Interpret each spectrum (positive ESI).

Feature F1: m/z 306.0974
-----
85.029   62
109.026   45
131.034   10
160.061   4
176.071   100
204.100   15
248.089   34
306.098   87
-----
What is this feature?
Low-mass fragments fit 131.034 C5H7O4+, 85.029 C4H5O2+. No formula scored well. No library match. Eluted at 113 s.

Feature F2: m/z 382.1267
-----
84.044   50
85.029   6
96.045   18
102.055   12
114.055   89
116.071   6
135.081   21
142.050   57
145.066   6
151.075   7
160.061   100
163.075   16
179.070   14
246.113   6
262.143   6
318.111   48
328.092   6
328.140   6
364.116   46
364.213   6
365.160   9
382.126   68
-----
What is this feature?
Precursor loses H2O to 364.116, CH2O2 + H2O to 318.111. Low-mass fragments fit 160.061 C6H10NO4+, 142.050 C6H8NO3+, 135.081 C9H11O+, 116.071 C5H10NO2+, 114.055 C5H8NO2+, 102.055 C4H8NO2+, 96.045 C5H6NO+, 85.029 C4H5O2+, 84.044 C4H6NO+. Often a marker: 84.044 (glutamate or glutamine fragment); isomers are possible. Candidate ion formulas, none certain: C19H21NNaO6+ (89% of fragment height); C14H25NO9P+ (89% of fragment height); C19H19F3NO4+ (89% of fragment height). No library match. Eluted at 154 s.

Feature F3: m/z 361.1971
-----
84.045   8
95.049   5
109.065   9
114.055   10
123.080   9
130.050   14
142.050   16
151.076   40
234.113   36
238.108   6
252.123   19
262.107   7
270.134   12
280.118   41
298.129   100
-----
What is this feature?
Likely formula C16H25NO7 ([M+NH4]+, ion C16H29N2O7+). Eluted at 126 s.
Fragment ions: m/z 84.045 C4H6NO+ | m/z 95.049 C6H7O+ | m/z 109.065 C7H9O+ | m/z 114.055 C5H8NO2+ | m/z 123.080 C8H11O+ | m/z 130.050 C5H8NO3+ | m/z 142.050 C6H8NO3+ | m/z 151.076 C9H11O2+ | m/z 234.113 C13H16NO3+ | m/z 252.123 C13H18NO4+ | m/z 262.107 C14H16NO4+ (C2H13NO3 lost) | m/z 270.134 C13H20NO5+ (C3H9NO2 lost) | m/z 280.118 C14H18NO5+ (C2H11NO2 lost) | m/z 298.129 C14H20NO6+ (C2H9NO lost)

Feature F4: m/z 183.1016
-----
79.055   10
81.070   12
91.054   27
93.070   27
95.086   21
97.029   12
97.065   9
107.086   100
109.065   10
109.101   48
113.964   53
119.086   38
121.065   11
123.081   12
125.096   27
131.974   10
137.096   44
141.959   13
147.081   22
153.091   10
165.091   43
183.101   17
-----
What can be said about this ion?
Likely formula C10H14O3 ([M+H]+, ion C10H15O3+). Eluted at 138 s.
Fragment ions: m/z 79.055 C6H7+ | m/z 81.070 C6H9+ | m/z 91.054 C7H7+ (C3H8O3 lost) | m/z 93.070 C7H9+ (C3H6O3 lost) | m/z 95.086 C7H11+ (C3H4O3 lost) | m/z 97.029 C5H5O2+ (C5H10O lost) | m/z 97.065 C6H9O+ (C4H6O2 lost) | m/z 107.086 C8H11+ (C2H4O3 lost) | m/z 109.065 C7H9O+ (C3H6O2 lost) | m/z 109.101 C8H13+ (C2H2O3 lost) | m/z 119.086 C9H11+ (CH2O2 + H2O lost) | m/z 121.065 C8H9O+ (C2H6O2 lost) | m/z 123.081 C8H11O+ (C2H4O2 lost) | m/z 125.096 C8H13O+ (C2H2O2 lost) | m/z 147.081 C10H11O+ (2 H2O lost) | m/z 153.091 C9H13O2+ (CH2O lost) | m/z 165.091 C10H13O2+ (H2O lost) | m/z 183.101 precursor

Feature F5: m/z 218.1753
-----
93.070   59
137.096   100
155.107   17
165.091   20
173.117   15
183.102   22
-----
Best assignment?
Likely formula C11H20O3 ([M+NH4]+, ion C11H24NO3+). Eluted at 182 s.
Fragment ions: m/z 93.070 C7H9+ | m/z 155.107 C9H15O2+ (C2H9NO lost) | m/z 173.117 C9H17O3+ (C2H7N lost)

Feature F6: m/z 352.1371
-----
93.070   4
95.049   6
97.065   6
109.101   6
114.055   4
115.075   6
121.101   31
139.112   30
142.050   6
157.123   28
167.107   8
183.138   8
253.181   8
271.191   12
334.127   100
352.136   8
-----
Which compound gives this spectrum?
Likely formula C15H23NO7 ([M+Na]+, ion C15H23NNaO7+). Class: Carboxylic acids and derivatives. Another ion of the same compound would help confirm this. Eluted at 147 s.
Fragment ions: m/z 93.070 C7H9+ | m/z 95.049 C6H7O+ | m/z 97.065 C6H9O+ | m/z 109.101 C8H13+ | m/z 114.055 C5H8NO2+ | m/z 115.075 C6H11O2+ | m/z 139.112 C9H15O+ | m/z 142.050 C6H8NO3+ | m/z 157.123 C9H17O2+ | m/z 167.107 C10H15O2+ | m/z 183.138 C11H19O2+ | m/z 334.127 C15H21NNaO6+ (H2O lost) | m/z 352.136 precursor

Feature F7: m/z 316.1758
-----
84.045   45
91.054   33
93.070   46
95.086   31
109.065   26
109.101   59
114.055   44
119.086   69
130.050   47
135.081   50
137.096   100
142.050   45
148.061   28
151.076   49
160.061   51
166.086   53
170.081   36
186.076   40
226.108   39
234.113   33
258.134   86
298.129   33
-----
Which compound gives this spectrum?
Tentative composition C15H26NO6+. Eluted at 153 s.
Fragment ions: m/z 84.045 C4H6NO+ | m/z 91.054 C7H7+ | m/z 93.070 C7H9+ | m/z 95.086 C7H11+ | m/z 109.065 C7H9O+ | m/z 109.101 C8H13+ | m/z 114.055 C5H8NO2+ | m/z 119.086 C9H11+ | m/z 130.050 C5H8NO3+ | m/z 135.081 C9H11O+ | m/z 142.050 C6H8NO3+ | m/z 148.061 C5H10NO4+ | m/z 151.076 C9H11O2+ | m/z 160.061 C6H10NO4+ | m/z 166.086 C9H12NO2+ | m/z 170.081 C8H12NO3+ | m/z 186.076 C8H12NO4+ | m/z 226.108 C11H16NO4+ (C4H10O2 lost) | m/z 234.113 C13H16NO3+ (C2H10O3 lost) | m/z 258.134 C12H20NO5+ (C3H6O lost)

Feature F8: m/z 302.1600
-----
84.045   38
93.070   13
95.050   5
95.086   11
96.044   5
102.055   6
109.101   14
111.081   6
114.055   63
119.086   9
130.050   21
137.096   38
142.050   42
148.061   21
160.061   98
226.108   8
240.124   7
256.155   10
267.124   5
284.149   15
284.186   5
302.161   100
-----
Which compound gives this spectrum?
Likely formula C14H23NO6 ([M+H]+, ion C14H24NO6+). Class: Carboxylic acids and derivatives. Eluted at 126 s.
Fragment ions: m/z 84.045 C4H6NO+ | m/z 93.070 C7H9+ | m/z 95.050 C6H7O+ | m/z 95.086 C7H11+ | m/z 96.044 C5H6NO+ | m/z 102.055 C4H8NO2+ | m/z 109.101 C8H13+ | m/z 111.081 C7H11O+ | m/z 114.055 C5H8NO2+ | m/z 119.086 C9H11+ | m/z 130.050 C5H8NO3+ | m/z 142.050 C6H8NO3+ | m/z 148.061 C5H10NO4+ | m/z 160.061 C6H10NO4+ | m/z 226.108 C11H16NO4+ (C3H8O2 lost) | m/z 240.124 C12H18NO4+ (C2H6O2 lost) | m/z 256.155 C13H22NO4+ (CH2O2 lost) | m/z 267.124 C14H19O5+ (H2O + NH3 lost) | m/z 284.149 C14H22NO5+ (H2O lost) | m/z 302.161 precursor

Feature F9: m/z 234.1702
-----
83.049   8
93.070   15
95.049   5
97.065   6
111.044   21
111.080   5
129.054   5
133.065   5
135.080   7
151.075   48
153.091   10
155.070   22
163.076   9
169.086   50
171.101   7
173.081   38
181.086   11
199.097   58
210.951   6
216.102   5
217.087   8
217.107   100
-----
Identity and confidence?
Likely formula C11H20O4 ([M+NH4]+, ion C11H24NO4+). Much of the strong signal is not assigned to this ion. Eluted at 110 s.

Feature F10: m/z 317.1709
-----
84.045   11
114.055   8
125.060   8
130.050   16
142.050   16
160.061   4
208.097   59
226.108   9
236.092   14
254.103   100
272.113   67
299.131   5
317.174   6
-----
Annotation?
Tentative composition C14H25N2O6+. Eluted at 105 s.
Fragment ions: m/z 84.045 C4H6NO+ | m/z 114.055 C5H8NO2+ | m/z 125.060 C7H9O2+ | m/z 130.050 C5H8NO3+ | m/z 142.050 C6H8NO3+ | m/z 160.061 C6H10NO4+ | m/z 208.097 C11H14NO3+ | m/z 226.108 C11H16NO4+ (C3H9NO2 lost) | m/z 236.092 C12H14NO4+ (C2H11NO2 lost) | m/z 254.103 C12H16NO5+ (C2H9NO lost) | m/z 272.113 C12H18NO6+ (C2H7N lost) | m/z 317.174 precursor

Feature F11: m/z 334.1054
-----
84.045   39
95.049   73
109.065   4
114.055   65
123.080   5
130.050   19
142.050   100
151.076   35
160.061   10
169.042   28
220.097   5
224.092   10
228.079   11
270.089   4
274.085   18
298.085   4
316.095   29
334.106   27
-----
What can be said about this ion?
Precursor loses H2O to 316.095, C2H4O2 to 274.085. Candidate ion formulas, none certain: C13H21NO7P+ (100% of fragment height); C18H17NNaO4+ (89% of fragment height). The first would be C13H20NO7P as [M+H]+. If C13H21NO7P+: assigned ions: 316.095 C13H19NO6P+, 298.085 C13H17NO5P+, 274.085 C11H17NO5P+, 270.089 C12H17NO4P+, 228.079 C10H15NO3P+, 224.092 C11H14NO4+, 220.097 C12H14NO3+, 160.061 C6H10NO4+, 151.076 C9H11O2+, 142.050 C6H8NO3+, 130.050 C5H8NO3+, 123.080 C8H11O+, 114.055 C5H8NO2+, 109.065 C7H9O+, 95.049 C6H7O+, 84.045 C4H6NO+. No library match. Eluted at 109 s.

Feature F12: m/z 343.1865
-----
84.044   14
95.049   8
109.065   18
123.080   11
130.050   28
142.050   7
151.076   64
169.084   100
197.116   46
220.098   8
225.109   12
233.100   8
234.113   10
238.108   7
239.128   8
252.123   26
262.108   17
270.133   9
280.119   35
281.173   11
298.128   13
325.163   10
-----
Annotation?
Tentative composition C16H27N2O6+. Class: Carboxylic acids and derivatives. Eluted at 157 s.
Fragment ions: m/z 84.044 C4H6NO+ | m/z 95.049 C6H7O+ | m/z 109.065 C7H9O+ | m/z 123.080 C8H11O+ | m/z 130.050 C5H8NO3+ | m/z 142.050 C6H8NO3+ | m/z 151.076 C9H11O2+ | m/z 225.109 C7H17N2O6+ | m/z 234.113 C13H16NO3+ | m/z 238.108 C12H16NO4+ | m/z 239.128 C13H19O4+ | m/z 252.123 C13H18NO4+ (C3H9NO2 lost) | m/z 262.108 C14H16NO4+ (C2H11NO2 lost) | m/z 270.133 C13H20NO5+ (C3H7NO lost) | m/z 280.119 C14H18NO5+ (C2H9NO lost) | m/z 298.128 C14H20NO6+ (C2H7N lost)

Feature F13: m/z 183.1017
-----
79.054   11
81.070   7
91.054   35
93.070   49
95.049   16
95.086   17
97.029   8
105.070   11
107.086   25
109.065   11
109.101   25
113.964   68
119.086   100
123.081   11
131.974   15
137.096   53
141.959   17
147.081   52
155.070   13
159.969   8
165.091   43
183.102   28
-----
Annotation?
Likely formula C10H14O3 ([M+H]+, ion C10H15O3+). Eluted at 113 s.
Fragment ions: m/z 79.054 C6H7+ | m/z 81.070 C6H9+ | m/z 91.054 C7H7+ (C3H8O3 lost) | m/z 93.070 C7H9+ (C3H6O3 lost) | m/z 95.049 C6H7O+ (C4H8O2 lost) | m/z 95.086 C7H11+ (C3H4O3 lost) | m/z 97.029 C5H5O2+ (C5H10O lost) | m/z 105.070 C8H9+ (C2H6O3 lost) | m/z 107.086 C8H11+ (C2H4O3 lost) | m/z 109.065 C7H9O+ (C3H6O2 lost) | m/z 109.101 C8H13+ (C2H2O3 lost) | m/z 119.086 C9H11+ (CH2O2 + H2O lost) | m/z 123.081 C8H11O+ (C2H4O2 lost) | m/z 147.081 C10H11O+ (2 H2O lost) | m/z 155.070 C8H11O3+ (C2H4 lost) | m/z 165.091 C10H13O2+ (H2O lost) | m/z 183.102 precursor

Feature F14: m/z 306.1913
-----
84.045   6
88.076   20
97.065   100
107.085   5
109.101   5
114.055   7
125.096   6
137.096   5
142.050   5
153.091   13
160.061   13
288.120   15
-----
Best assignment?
Tentative composition C14H28NO6+. Eluted at 130 s.
Fragment ions: m/z 84.045 C4H6NO+ | m/z 88.076 C4H10NO+ | m/z 97.065 C6H9O+ | m/z 107.085 C8H11+ | m/z 109.101 C8H13+ | m/z 114.055 C5H8NO2+ | m/z 125.096 C8H13O+ | m/z 142.050 C6H8NO3+ | m/z 153.091 C9H13O2+ | m/z 160.061 C6H10NO4+

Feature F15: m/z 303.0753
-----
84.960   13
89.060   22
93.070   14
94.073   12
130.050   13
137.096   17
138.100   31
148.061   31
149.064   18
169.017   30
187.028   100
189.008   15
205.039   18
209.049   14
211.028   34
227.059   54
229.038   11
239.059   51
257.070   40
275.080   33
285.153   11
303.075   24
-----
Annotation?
Likely metal adduct ion. Eluted at 122 s.

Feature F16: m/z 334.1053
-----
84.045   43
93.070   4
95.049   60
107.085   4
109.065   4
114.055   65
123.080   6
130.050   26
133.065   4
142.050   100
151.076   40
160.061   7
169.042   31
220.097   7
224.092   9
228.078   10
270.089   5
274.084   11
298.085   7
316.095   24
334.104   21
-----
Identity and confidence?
Precursor loses H2O to 316.095, C2H4O2 to 274.084. Candidate ion formulas, none certain: C13H21NO7P+ (100% of fragment height); C18H17NNaO4+ (93% of fragment height). The first would be C13H20NO7P as [M+H]+. If C13H21NO7P+: peaks explained: 316.095 C13H19NO6P+, 298.085 C13H17NO5P+, 274.084 C11H17NO5P+, 270.089 C12H17NO4P+, 228.078 C10H15NO3P+, 224.092 C11H14NO4+, 220.097 C12H14NO3+, 160.061 C6H10NO4+, 151.076 C9H11O2+, 142.050 C6H8NO3+, 133.065 C9H9O+, 130.050 C5H8NO3+, 123.080 C8H11O+, 114.055 C5H8NO2+, 109.065 C7H9O+, 107.085 C8H11+, 95.049 C6H7O+, 93.070 C7H9+, 84.045 C4H6NO+. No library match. Eluted at 141 s.

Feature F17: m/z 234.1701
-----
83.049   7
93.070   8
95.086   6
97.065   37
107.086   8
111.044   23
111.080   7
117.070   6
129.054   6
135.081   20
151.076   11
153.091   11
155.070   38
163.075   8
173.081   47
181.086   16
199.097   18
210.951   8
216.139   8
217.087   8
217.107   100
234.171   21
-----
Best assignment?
Likely formula C11H20O4 ([M+NH4]+, ion C11H24NO4+). Much of the strong signal is not assigned to this ion. Eluted at 116 s.

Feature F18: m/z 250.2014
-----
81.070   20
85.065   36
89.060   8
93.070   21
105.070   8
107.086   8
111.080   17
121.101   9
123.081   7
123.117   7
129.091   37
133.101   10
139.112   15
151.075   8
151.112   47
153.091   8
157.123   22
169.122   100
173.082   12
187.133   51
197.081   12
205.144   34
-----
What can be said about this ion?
Likely formula C12H24O4 ([M+NH4]+, ion C12H28NO4+). Eluted at 165 s.
Fragment ions: m/z 81.070 C6H9+ | m/z 85.065 C5H9O+ | m/z 89.060 C4H9O2+ | m/z 93.070 C7H9+ | m/z 105.070 C8H9+ | m/z 107.086 C8H11+ | m/z 111.080 C7H11O+ | m/z 123.081 C8H11O+ | m/z 123.117 C9H15+ | m/z 129.091 C7H13O2+ | m/z 133.101 C10H13+ | m/z 139.112 C9H15O+ | m/z 151.112 C10H15O+ (C2H13NO3 lost) | m/z 157.123 C9H17O2+ (C3H11NO2 lost) | m/z 169.122 C10H17O2+ (C2H11NO2 lost) | m/z 187.133 C10H19O3+ (C2H9NO lost) | m/z 205.144 C10H21O4+ (C2H7N lost)

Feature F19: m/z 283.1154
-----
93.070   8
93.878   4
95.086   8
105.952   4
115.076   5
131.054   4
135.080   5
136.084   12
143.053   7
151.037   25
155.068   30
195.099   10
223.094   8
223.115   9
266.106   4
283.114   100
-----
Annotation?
Tentative composition C12H20NaO6+. Eluted at 131 s.
Fragment ions: m/z 93.070 C7H9+ | m/z 95.086 C7H11+ | m/z 115.076 C6H11O2+ | m/z 135.080 C9H11O+ | m/z 151.037 C6H8NaO3+ | m/z 155.068 C6H12NaO3+ | m/z 195.099 C9H16NaO3+ (C3H4O3 lost) | m/z 223.094 C10H16NaO4+ (C2H4O2 lost) | m/z 283.114 precursor

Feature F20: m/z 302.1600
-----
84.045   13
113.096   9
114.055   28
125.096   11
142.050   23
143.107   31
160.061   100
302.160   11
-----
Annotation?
Likely formula C14H23NO6 ([M+H]+, ion C14H24NO6+). Class: Carboxylic acids and derivatives. Eluted at 149 s.
Fragment ions: m/z 84.045 C4H6NO+ | m/z 113.096 C7H13O+ | m/z 114.055 C5H8NO2+ | m/z 125.096 C8H13O+ | m/z 142.050 C6H8NO3+ | m/z 143.107 C8H15O2+ | m/z 160.061 C6H10NO4+ | m/z 302.160 precursor

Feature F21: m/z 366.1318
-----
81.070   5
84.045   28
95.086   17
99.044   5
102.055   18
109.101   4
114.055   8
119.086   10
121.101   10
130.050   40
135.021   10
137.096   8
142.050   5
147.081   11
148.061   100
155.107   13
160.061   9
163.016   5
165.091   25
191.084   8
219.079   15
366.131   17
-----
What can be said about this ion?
Low-mass fragments fit 165.091 C10H13O2+, 160.061 C6H10NO4+, 155.107 C9H15O2+, 148.061 C5H10NO4+, 130.050 C5H8NO3+, 119.086 C9H11+, 114.055 C5H8NO2+, 102.055 C4H8NO2+, 99.044 C5H7O2+, 95.086 C7H11+, 84.045 C4H6NO+. Often a marker: 84.045 (glutamate or glutamine fragment); isomers are possible. No formula scored well. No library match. Eluted at 184 s.

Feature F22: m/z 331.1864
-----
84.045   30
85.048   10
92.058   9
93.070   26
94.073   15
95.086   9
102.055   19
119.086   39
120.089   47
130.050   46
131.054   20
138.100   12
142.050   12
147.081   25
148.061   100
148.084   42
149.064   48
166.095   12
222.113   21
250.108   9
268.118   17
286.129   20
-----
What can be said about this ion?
Tentative composition C15H27N2O6+. Eluted at 144 s.
Fragment ions: m/z 84.045 C4H6NO+ | m/z 93.070 C7H9+ | m/z 95.086 C7H11+ | m/z 102.055 C4H8NO2+ | m/z 119.086 C9H11+ | m/z 130.050 C5H8NO3+ | m/z 142.050 C6H8NO3+ | m/z 147.081 C10H11O+ | m/z 148.061 C5H10NO4+ | m/z 222.113 C12H16NO3+ | m/z 250.108 C13H16NO4+ (C2H11NO2 lost) | m/z 268.118 C13H18NO5+ (C2H9NO lost) | m/z 286.129 C13H20NO6+ (C2H7N lost)

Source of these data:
Instrument: Q Exactive
Run type: standard
Method: Q Exactive
Material: 7'-COOH-L-NGG
Study: 220420 PcuspJA EnvMetabOrbi
